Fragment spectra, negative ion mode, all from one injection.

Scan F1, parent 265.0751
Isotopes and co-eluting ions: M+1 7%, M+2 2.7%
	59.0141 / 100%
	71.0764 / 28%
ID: C10H17O6S-; most likely C10H18O6S as [M-H]-. No structure assigned. A better scan would help confirm this. Estimated probability 0.73. Elutes at 440 s. Energy setting: 77.
Peak assignments: 59.0141 C2H3O2-

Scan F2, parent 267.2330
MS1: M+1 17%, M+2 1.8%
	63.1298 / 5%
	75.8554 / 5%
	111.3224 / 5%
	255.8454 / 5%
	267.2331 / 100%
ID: Best ion formula, uncertain: C17H31O2-. A better scan would help confirm this. Elutes at 442 s. Energy setting: 77.

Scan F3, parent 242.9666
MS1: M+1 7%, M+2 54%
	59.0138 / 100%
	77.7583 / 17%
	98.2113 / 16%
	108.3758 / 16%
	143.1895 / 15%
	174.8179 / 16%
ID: Best ion formula, uncertain: C9H8BrO3-. A better scan would help confirm this. Estimated probability 0.70. Elutes at 439 s. Energy setting: 77.
Peak assignments: 59.0138 C2H3O2-
Ranked candidates for C9H9BrO3 [M-H]-: (3-bromo-4-hydroxyphenyl)methyl acetate, CC(=O)OCc1ccc(O)c(Br)c1 0.17 | other 0.83

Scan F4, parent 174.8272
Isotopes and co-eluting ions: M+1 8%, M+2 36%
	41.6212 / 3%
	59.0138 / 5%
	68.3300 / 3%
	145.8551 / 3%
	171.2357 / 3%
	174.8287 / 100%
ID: Reads as inorganic or metal-containing ion. A better scan would help confirm this. Estimated probability 0.78. Elutes at 439 s. Energy setting: 77.

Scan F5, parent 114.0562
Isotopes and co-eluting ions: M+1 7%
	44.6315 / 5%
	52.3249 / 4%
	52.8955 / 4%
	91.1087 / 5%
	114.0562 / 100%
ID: Composition C5H8NO2-; not identified further. A better scan would help confirm this. Elutes at 441 s. Energy setting: 77.

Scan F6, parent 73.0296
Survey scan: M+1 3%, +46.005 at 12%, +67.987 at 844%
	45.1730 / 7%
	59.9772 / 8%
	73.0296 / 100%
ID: Composition C3H5O2-; not identified further. A better scan would help confirm this. Elutes at 440 s. Energy setting: 77.

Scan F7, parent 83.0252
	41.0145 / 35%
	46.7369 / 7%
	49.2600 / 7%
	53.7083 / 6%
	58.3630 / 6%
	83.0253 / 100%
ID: Composition C3H3N2O-; not identified further. A better scan would help confirm this. Estimated probability 0.98. Elutes at 441 s. Energy setting: 77.
Ranked candidates for C3H4N2O [M-H]-: 1,3-Dihydroimidazol-2-one, O=c1[nH]cc[nH]1 0.29 | Cyanoacetamide, N#CCC(N)=O 0.04 | 4H-1,3-oxazol-5-imine, N=C1CN=CO1 0.03 | other 0.64

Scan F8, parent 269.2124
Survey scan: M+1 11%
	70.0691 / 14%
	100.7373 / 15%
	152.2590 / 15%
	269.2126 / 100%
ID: Composition C16H29O3-; not identified further. Possibly formed in the source. Elutes at 442 s. Energy setting: 77.

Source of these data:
Sample origin: Escherichia coli
Acquired on: Thermo Orbitrap Exploris 240
Time: 2 h
Dose: 4x MIC
Material: bacterial cell pellet
Strain: clinical isolate
Title: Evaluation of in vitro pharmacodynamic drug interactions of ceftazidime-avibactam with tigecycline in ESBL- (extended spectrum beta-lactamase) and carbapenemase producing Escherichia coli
